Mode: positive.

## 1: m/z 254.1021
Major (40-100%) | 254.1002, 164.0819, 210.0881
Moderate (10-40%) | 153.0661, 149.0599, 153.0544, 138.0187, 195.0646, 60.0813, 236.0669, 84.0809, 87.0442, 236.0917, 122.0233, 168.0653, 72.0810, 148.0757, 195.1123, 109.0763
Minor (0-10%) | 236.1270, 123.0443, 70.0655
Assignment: Losses from the precursor: H2O to 236.0917. Small ions: 123.0443 C7H7O2+, 109.0763 C6H9N2+, 87.0442 C4H7O2+, 84.0809 C5H10N+, 72.0810 C4H10N+, 70.0655 C4H8N+, 60.0813 C3H10N+. tR 0.5 min.

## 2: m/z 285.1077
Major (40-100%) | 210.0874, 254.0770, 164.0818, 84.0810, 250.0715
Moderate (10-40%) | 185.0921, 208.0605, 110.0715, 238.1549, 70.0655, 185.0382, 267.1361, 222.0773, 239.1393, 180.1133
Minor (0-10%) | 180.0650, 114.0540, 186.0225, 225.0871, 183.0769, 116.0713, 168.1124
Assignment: Best ion formula, uncertain: C12H17N2O6+. This scan alone may not settle the call. tR 0.5 min.

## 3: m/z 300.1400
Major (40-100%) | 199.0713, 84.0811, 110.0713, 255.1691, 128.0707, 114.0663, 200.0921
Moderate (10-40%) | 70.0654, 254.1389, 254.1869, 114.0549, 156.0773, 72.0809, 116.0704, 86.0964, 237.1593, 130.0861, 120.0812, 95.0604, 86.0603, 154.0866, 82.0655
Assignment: Small ions: 130.0861 C6H12NO2+, 128.0707 C6H10NO2+, 120.0812 C8H10N+, 116.0704 C5H10NO2+, 114.0549 C5H8NO2+, 95.0604 C5H7N2+, 86.0964 C5H12N+, 86.0603 C4H8NO+, 84.0811 C5H10N+, 82.0655 C5H8N+, 72.0809 C4H10N+, 70.0654 C4H8N+. tR 0.5 min.

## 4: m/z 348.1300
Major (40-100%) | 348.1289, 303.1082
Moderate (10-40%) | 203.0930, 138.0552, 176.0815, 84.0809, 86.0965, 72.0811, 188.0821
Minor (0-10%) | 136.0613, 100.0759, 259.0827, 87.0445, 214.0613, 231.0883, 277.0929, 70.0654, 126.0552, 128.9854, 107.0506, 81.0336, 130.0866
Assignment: Losses from the precursor: CH3NO to 303.1082. Small ions: 138.0552 C7H8NO2+, 130.0866 C6H12NO2+, 126.0552 C6H8NO2+, 100.0759 C5H10NO+, 87.0445 C4H7O2+, 86.0965 C5H12N+, 84.0809 C5H10N+, 81.0336 C5H5O+, 72.0811 C4H10N+, 70.0654 C4H8N+. tR 0.4 min.

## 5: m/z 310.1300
Major (40-100%) | 310.1284 [C15H20NO6+ (precursor)], 84.0809 [C5H10N+], 70.0654 [C4H8N+], 292.1160
Moderate (10-40%) | 264.1237 [C14H18NO4+ (CH2O2 lost)], 120.0807 [C8H10N+ (C7H10O6 lost)], 213.1236, 136.0760 [C8H10NO+ (C7H10O5 lost)], 246.1121 [C14H16NO3+ (CH2O2 + H2O lost)], 126.0550 [C6H8NO2+ (C9H12O4 lost)], 91.0545 [C7H7+], 293.1128
Minor (0-10%) | 116.0702 [C5H10NO2+ (C10H10O4 lost)], 130.0866 [C6H12NO2+ (C9H8O4 lost)], 97.0287 [C5H5O2+], 166.0861 [C9H12NO2+ (C6H8O4 lost)], 264.1686, 136.0617, 178.0848, 161.0687, 182.0808 [C9H12NO3+ (C6H8O3 lost)], 95.0600
Assignment: Best ion formula, uncertain: C15H20NO6+. tR 0.5 min.

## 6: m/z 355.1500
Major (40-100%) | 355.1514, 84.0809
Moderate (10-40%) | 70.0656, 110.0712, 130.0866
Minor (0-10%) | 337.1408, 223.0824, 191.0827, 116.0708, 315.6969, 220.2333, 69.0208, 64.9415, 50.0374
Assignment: Losses from the precursor: H2O to 337.1408. Small ions: 130.0866 C6H12NO2+, 116.0708 C5H10NO2+, 110.0712 C5H8N3+, 84.0809 C5H10N+, 70.0656 C4H8N+. tR 0.5 min.

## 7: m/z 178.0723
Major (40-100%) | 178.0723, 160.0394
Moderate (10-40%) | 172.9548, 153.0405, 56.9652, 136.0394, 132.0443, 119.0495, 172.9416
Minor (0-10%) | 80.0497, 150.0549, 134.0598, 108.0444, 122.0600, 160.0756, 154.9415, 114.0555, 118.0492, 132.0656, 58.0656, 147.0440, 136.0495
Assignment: Ion formula C7H8N5O+; adduct and structure open. Possibly formed in the source. tR 0.4 min.

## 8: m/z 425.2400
Major (40-100%) | 425.2409 [C20H33N4O6+ (precursor)]
Moderate (10-40%) | 84.0810 [C5H10N+], 380.2177 [C19H30N3O5+ (CH3NO lost)]
Minor (0-10%) | 70.0653 [C4H8N+], 320.1972 [C17H26N3O3+ (C3H7NO3 lost)], 68.9230, 352.3552
Assignment: Best ion formula, uncertain: C20H33N4O6+. This scan alone may not settle the call. tR 0.5 min.

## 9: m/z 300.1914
Major (40-100%) | 300.1917 [C14H26N3O4+ (precursor)]
Moderate (10-40%) | 255.1705 [C13H23N2O3+ (CH3NO lost)], 199.0714 [C8H11N2O4+ (C6H15N lost)], 84.0809 [C5H10N+], 110.0709 [C5H8N3+ (C9H18O4 lost)], 200.0917 [C9H14NO4+ (C5H12N2 lost)], 70.0655 [C4H8N+]
Minor (0-10%) | 128.0702 [C6H10NO2+ (C8H16N2O2 lost)], 254.1869 [C13H24N3O2+ (CH2O2 lost)], 72.0813 [C4H10N+], 237.1597 [C13H21N2O2+ (CH5NO2 lost)], 114.0662 [C4H8N3O+ (C10H18O3 lost)], 130.0860 [C6H12NO2+ (C8H14N2O2 lost)], 201.1236 [C9H17N2O3+ (C5H9NO lost)], 86.0965 [C5H12N+], 121.0644 [C8H9O+ (C6H17N3O3 lost)], 254.1380 [C13H20NO4+ (CH6N2 lost)], 116.0708 [C5H10NO2+ (C9H16N2O2 lost)], 282.1338, 109.0647 [C7H9O+ (C7H17N3O3 lost)], 86.0607 [C4H8NO+], 173.1281 [C8H17N2O2+ (C6H9NO2 lost)]
Assignment: Best ion formula, uncertain: C14H26N3O4+. tR 0.5 min.

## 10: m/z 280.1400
Major (40-100%) | 84.0810 [C5H10N+ (C7H8N4O3 lost)], 130.0864 [C6H12NO2+ (C6H6N4O lost)], 262.1300 [C12H16N5O2+ (H2O lost)]
Moderate (10-40%) | 151.1232 [C9H15N2+ (C3H3N3O3 lost)], 244.1174
Minor (0-10%) | 120.0809 [C8H10N+ (C4H8N4O3 lost)], 142.0864 [C7H12NO2+ (C5H6N4O lost)], 194.0804 [C10H12NO3+ (C2H6N4 lost)], 234.1339 [C11H16N5O+ (CH2O2 lost)], 235.1791, 87.0445 [C4H7O2+ (C8H11N5O lost)], 70.0654 [C4H8N+], 110.0605 [C6H8NO+ (C6H10N4O2 lost)], 102.0911 [C5H12NO+ (C7H6N4O2 lost)], 136.0511 [C6H6N3O+ (C6H12N2O2 lost)], 80.0156, 64.9729, 62.9461
Assignment: Best ion formula, uncertain: C12H18N5O3+. tR 0.4 min.

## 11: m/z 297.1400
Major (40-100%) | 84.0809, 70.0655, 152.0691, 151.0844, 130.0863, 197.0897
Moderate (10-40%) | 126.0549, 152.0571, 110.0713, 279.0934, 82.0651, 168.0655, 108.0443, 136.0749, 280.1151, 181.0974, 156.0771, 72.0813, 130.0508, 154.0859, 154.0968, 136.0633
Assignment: Small ions: 130.0863 C6H12NO2+, 110.0713 C5H8N3+, 84.0809 C5H10N+, 82.0651 C5H8N+, 72.0813 C4H10N+, 70.0655 C4H8N+. tR 0.5 min.

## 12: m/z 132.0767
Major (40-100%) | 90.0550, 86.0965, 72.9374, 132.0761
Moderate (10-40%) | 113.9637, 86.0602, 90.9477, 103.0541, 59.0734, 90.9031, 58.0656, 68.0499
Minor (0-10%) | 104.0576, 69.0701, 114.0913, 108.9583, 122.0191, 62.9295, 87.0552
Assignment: Likely Creatine, CN(CC(=O)O)C(=N)N (C4H9N3O2, [M+H]+). tR 0.5 min.

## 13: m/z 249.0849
Major (40-100%) | 249.0847 [C10H14N2NaO4+ (precursor)], 232.0604
Moderate (10-40%) | 208.0600 [C10H10NO4+ (H4NNa lost)], 72.0810 [C4H10N+ (C6H4NNaO4 lost)]
Minor (0-10%) | 114.0370, 84.0809 [C5H10N+ (C5H4NNaO4 lost)], 163.0865 [C9H11N2O+ (CH3NaO3 lost)], 204.0650, 120.0804 [C8H10N+ (C2H4NNaO4 lost)], 70.0656 [C4H8N+ (C6H6NNaO4 lost)], 180.0647 [C9H10NO3+ (CH4NNaO lost)], 176.0697 [C10H10NO2+ (H4NNaO2 lost)], 87.0439 [C4H7O2+ (C6H7N2NaO2 lost)], 193.8755, 104.8539, 103.0919, 63.0168, 56.0501 [C3H6N+ (C7H8NNaO4 lost)], 67.0537 [C5H7+ (C5H7N2NaO4 lost)]
Assignment: Best ion formula, uncertain: C10H14N2NaO4+. Another ion of the same compound would help confirm this. tR 0.5 min.

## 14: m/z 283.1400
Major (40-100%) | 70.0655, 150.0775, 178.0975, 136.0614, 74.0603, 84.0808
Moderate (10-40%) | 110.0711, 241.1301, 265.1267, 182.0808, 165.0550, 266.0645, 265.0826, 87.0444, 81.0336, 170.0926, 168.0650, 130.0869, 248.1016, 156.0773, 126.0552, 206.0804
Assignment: Losses from the precursor: C2H2O to 241.1301. Small ions: 150.0775 C6H8N5+, 130.0869 C6H12NO2+, 126.0552 C6H8NO2+, 110.0711 C5H8N3+, 87.0444 C4H7O2+, 84.0808 C5H10N+, 81.0336 C5H5O+, 74.0603 C3H8NO+, 70.0655 C4H8N+. tR 0.5 min.

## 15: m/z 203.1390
Major (40-100%) | 116.0342 [C4H6NO3+ (C5H13N lost)], 86.0967 [C5H12N+ (C4H7NO3 lost)], 142.0865 [C7H12NO2+ (C2H7NO lost)], 124.0760 [C7H10NO+ (C2H9NO2 lost)], 70.0655 [C4H8N+ (C5H11NO3 lost)], 132.1022 [C6H14NO2+ (C3H5NO lost)], 138.0546, 184.0974, 98.0236 [C4H4NO2+ (C5H15NO lost)]
Moderate (10-40%) | 158.1176 [C8H16NO2+ (CH3NO lost)], 73.0286 [C3H5O2+ (C6H14N2O lost)], 185.1000, 114.0549 [C5H8NO2+ (C4H11NO lost)], 130.0860 [C6H12NO2+ (C3H7NO lost)], 84.0807 [C5H10N+ (C4H9NO3 lost)], 57.0704 [C4H9+ (C5H10N2O3 lost)], 85.0284 [C4H5O2+ (C5H14N2O lost)], 125.0791, 72.0810 [C4H10N+ (C5H9NO3 lost)], 88.0395 [C3H6NO2+ (C6H13NO lost)], 126.0551 [C6H8NO2+ (C3H11NO lost)], 69.0703 [C5H9+ (C4H10N2O3 lost)]
Assignment: Ion C9H19N2O3+, likely [M+H]+ of C9H18N2O3; structure open. tR 0.5 min.

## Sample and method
Sample origin: Mus musculus
MS platform: Q Exactive
Preparation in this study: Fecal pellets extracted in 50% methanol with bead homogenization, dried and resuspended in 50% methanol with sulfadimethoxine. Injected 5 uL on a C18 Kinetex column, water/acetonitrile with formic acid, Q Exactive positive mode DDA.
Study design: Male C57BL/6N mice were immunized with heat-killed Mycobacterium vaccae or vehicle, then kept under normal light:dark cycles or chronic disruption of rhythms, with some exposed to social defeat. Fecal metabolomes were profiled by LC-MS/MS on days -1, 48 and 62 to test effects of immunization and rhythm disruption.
Run details: method: C18 reverse phase, positive mode, Q Exactive; social defeat: SHC; time: day -1; latitude and longitude as deposited: 40.10 N, 107.25 W; treatment: heat-killed Mycobacterium vaccae immunization (vs vehicle); strain: C57BL/6N; material: feces; setting: normal light:dark cycle
Study: ONR Primary - Stool
